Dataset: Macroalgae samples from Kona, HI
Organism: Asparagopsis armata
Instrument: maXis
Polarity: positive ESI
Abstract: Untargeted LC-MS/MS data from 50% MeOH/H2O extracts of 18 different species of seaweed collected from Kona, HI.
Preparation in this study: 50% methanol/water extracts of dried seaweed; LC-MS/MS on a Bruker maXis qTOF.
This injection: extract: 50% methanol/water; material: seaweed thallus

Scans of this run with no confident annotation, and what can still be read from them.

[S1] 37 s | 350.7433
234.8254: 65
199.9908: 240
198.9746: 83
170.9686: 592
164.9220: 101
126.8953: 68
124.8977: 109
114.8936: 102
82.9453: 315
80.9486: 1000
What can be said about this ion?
Likely inorganic or metal-containing ion. Confidence 0.65.

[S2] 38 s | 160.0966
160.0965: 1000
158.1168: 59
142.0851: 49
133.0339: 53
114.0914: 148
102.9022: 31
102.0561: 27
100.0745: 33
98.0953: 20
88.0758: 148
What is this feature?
Likely formula C7H13NO3 ([M+H]+, ion C7H14NO3+). A better scan would help confirm this. Confidence 0.92.
Fragment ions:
- m/z 160.0965 C7H14NO3+ precursor
- m/z 114.0914 C6H12NO+ loss of CH2O2
- m/z 88.0758 C4H10NO+ loss of C3H4O2
Structure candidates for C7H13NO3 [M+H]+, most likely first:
- Betonicine, C[N+]1(C)CC(O)CC1C(=O)[O-], p=0.23
- 1-ethyl-4-hydroxypyrrolidine-2-carboxylic acid, CCN1CC(O)CC1C(=O)O, p=0.05
- 4-hydroxy-1-methylpiperidine-2-carboxylic acid, CN1CCC(O)CC1C(=O)O, p=0.03
- something else, p=0.69

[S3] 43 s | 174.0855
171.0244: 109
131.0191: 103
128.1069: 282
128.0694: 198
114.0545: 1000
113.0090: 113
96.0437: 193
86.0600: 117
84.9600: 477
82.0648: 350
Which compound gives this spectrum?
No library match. Formula: undetermined. Small ions: 114.0545 C5H8NO2+, 86.0600 C4H8NO+.

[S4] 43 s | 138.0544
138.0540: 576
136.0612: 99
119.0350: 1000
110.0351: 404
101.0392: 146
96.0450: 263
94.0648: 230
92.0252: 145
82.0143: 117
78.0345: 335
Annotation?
Tentative composition C7H8NO2+. A better scan would help confirm this.

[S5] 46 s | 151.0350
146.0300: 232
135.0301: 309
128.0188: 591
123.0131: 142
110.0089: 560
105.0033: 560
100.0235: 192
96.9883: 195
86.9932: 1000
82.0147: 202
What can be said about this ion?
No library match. Formula: undetermined.

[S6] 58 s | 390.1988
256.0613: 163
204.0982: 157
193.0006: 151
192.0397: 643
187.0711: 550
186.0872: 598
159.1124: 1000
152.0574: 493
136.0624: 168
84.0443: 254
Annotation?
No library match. Formula: undetermined. Small ions: 84.0443 C4H6NO+.

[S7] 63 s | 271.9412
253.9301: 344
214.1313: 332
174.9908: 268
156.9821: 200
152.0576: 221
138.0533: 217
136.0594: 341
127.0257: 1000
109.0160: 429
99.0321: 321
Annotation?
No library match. Formula: undetermined. Neutral losses: H2O to 253.9301.

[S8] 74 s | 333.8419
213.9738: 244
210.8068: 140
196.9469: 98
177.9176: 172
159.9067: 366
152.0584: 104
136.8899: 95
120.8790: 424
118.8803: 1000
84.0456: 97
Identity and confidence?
Likely inorganic or metal-containing ion. Confidence 0.65.

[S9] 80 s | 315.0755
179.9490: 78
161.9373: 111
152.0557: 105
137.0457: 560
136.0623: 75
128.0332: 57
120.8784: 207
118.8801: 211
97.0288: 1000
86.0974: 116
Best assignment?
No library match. Tentative formulas, best first: C11H15N4O5S+ (score 0.19, explains 42%). Small ions: 137.0457 C5H5N4O+, 97.0288 C5H5O2+.

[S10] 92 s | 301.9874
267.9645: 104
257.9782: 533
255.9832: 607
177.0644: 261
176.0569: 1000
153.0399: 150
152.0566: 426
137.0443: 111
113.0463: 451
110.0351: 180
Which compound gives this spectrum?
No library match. Formula: undetermined.

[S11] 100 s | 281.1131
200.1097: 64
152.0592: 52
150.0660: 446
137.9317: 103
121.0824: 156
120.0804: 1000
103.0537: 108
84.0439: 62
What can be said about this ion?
Tentative composition C13H17N2O5+. Likely class: Carboxylic acids and derivatives. Confidence 0.74.
Fragment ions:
- m/z 120.0804 C8H10N+
- m/z 103.0537 C8H7+
- m/z 84.0439 C4H6NO+
Structure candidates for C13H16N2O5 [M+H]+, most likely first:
- H-phe-asp-oh, NC(Cc1ccccc1)C(=O)NC(CC(=O)O)C(=O)O, p=0.46
- something else, p=0.54

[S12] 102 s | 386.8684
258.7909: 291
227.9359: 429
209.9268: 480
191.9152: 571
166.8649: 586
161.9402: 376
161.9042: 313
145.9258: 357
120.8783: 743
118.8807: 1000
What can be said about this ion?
Likely inorganic or metal-containing ion. Confidence 0.80.

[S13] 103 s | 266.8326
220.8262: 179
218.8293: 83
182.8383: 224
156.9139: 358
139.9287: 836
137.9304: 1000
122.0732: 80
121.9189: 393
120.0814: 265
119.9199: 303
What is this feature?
Likely inorganic or metal-containing ion. Confidence 0.80.

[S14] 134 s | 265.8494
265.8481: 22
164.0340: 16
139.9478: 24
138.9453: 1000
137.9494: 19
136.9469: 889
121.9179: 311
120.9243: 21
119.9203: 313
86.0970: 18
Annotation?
Likely inorganic or metal-containing ion. Confidence 0.80.

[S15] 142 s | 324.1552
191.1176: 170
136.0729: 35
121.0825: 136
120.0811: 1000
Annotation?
[M+H]+ of C15H21N3O5; probably Phe-Ala-Ser, CC(NC(=O)C(N)Cc1ccccc1)C(=O)NC(CO)C(=O)O or a near isomer. Confidence 0.81.
Fragment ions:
- m/z 191.1176 C11H15N2O+
- m/z 120.0811 C8H10N+
Structure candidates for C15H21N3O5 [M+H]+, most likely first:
- Ala-Phe-Ser, CC(N)C(=O)NC(Cc1ccccc1)C(=O)NC(CO)C(=O)O, p=0.30
- Phe-Ala-Ser, CC(NC(=O)C(N)Cc1ccccc1)C(=O)NC(CO)C(=O)O, p=0.11
- Phe-Ser-Ala, CC(NC(=O)C(CO)NC(=O)C(N)Cc1ccccc1)C(=O)O, p=0.08
- something else, p=0.51

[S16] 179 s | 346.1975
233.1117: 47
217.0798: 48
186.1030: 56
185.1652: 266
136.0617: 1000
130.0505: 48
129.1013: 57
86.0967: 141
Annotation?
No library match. Formula: undetermined. Small ions: 136.0617 C5H6N5+, 86.0967 C5H12N+.

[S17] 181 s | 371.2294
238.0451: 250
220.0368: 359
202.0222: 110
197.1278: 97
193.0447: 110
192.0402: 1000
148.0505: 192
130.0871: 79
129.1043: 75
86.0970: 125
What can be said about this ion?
Tentative composition C17H31N4O5+. This spectrum alone may not be enough to confirm it. Confidence 0.56.
Fragment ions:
- m/z 197.1278 C10H17N2O2+
- m/z 192.0402 C8H6N3O3+
- m/z 148.0505 C7H6N3O+
- m/z 130.0871 C6H12NO2+
- m/z 86.0970 C5H12N+

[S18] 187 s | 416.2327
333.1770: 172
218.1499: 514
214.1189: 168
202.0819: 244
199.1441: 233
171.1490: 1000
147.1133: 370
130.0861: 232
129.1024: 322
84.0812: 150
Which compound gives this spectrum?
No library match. Formula: undetermined. Small ions: 130.0861 C6H12NO2+, 129.1024 C6H13N2O+, 84.0812 C5H10N+.

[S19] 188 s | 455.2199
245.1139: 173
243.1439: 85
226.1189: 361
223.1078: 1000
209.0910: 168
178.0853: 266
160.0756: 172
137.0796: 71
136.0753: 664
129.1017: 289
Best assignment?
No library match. Formula: undetermined.

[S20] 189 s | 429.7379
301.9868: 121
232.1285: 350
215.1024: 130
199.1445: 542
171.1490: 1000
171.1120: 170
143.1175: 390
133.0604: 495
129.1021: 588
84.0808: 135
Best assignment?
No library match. Formula: undetermined. Small ions: 129.1021 C6H13N2O+, 84.0808 C5H10N+.

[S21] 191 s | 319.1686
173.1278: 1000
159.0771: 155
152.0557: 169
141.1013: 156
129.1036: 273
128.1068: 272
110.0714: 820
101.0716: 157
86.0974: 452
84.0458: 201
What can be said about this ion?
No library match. Formula: undetermined. Small ions: 128.1068 C7H14NO+, 110.0714 C5H8N3+, 101.0716 C4H9N2O+.

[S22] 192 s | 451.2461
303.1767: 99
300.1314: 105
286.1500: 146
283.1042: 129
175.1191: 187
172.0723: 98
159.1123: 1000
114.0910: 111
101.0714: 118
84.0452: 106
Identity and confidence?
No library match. Formula: undetermined. Small ions: 101.0714 C4H9N2O+.

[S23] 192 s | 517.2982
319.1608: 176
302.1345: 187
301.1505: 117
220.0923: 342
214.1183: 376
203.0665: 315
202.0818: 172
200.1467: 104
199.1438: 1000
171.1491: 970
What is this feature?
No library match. Tentative formulas, best first: C22H41N6O8+ (score 0.18, explains 90%). Small ions: 171.1491 C9H19N2O+.

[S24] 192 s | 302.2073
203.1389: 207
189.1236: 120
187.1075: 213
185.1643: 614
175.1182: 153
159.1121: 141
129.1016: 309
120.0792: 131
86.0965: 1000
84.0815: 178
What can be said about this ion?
Likely formula C14H27N3O4 ([M+H]+, ion C14H28N3O4+). Confidence 0.80.
Fragment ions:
- m/z 203.1389 C9H19N2O3+ loss of C5H9NO
- m/z 189.1236 C8H17N2O3+
- m/z 187.1075 C8H15N2O3+
- m/z 185.1643 C10H21N2O+
- m/z 159.1121 C7H15N2O2+
- m/z 129.1016 C6H13N2O+
- m/z 86.0965 C5H12N+
- m/z 84.0815 C5H10N+
Structure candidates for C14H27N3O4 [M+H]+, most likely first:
- Leu-Gly-Ile, CCC(C)C(NC(=O)CNC(=O)C(N)CC(C)C)C(=O)O, p=0.10
- Leu-Val-Ala, CC(C)CC(N)C(=O)NC(C(=O)NC(C)C(=O)O)C(C)C, p=0.08
- Val-Leu-Ala, CC(C)CC(NC(=O)C(N)C(C)C)C(=O)NC(C)C(=O)O, p=0.08
- Ile-Val-Ala, CCC(C)C(N)C(=O)NC(C(=O)NC(C)C(=O)O)C(C)C, p=0.05
- Val-Ile-Ala, CCC(C)C(NC(=O)C(N)C(C)C)C(=O)NC(C)C(=O)O, p=0.04
- something else, p=0.65

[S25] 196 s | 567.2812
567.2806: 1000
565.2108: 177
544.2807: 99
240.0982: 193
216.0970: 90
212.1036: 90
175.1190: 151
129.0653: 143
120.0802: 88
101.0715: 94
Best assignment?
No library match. Formula: undetermined. Small ions: 129.0653 C5H9N2O2+, 120.0802 C8H10N+, 101.0715 C4H9N2O+.

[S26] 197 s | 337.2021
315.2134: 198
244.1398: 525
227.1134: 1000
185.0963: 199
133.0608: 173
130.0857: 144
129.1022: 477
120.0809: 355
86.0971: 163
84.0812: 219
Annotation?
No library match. Formula: undetermined. Small ions: 129.1022 C6H13N2O+, 120.0809 C8H10N+, 86.0971 C5H12N+, 84.0812 C5H10N+.

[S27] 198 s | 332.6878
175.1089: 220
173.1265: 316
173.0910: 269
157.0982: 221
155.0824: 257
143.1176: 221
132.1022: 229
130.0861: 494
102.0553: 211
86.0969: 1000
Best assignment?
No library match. Formula: undetermined. Small ions: 132.1022 C6H14NO2+, 130.0861 C6H12NO2+, 102.0553 C4H8NO2+, 86.0969 C5H12N+.

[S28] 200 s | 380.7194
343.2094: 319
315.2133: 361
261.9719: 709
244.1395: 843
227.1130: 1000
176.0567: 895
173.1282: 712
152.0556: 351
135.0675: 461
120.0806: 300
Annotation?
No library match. Formula: undetermined. Small ions: 120.0806 C8H10N+.

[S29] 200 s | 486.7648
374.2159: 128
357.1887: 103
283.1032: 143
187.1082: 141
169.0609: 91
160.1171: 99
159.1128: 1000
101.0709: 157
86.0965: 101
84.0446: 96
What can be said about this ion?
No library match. Formula: undetermined. Small ions: 169.0609 C7H9N2O3+, 159.1128 C7H15N2O2+, 101.0709 C4H9N2O+, 86.0965 C5H12N+, 84.0446 C4H6NO+.

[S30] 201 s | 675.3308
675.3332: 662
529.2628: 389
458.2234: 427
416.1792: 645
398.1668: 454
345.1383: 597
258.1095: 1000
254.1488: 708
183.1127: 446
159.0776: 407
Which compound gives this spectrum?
Tentative composition C27H47N8O12+. Confidence 0.51.
Fragment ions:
- m/z 675.3332 C27H47N8O12+ precursor
- m/z 183.1127 C9H15N2O2+
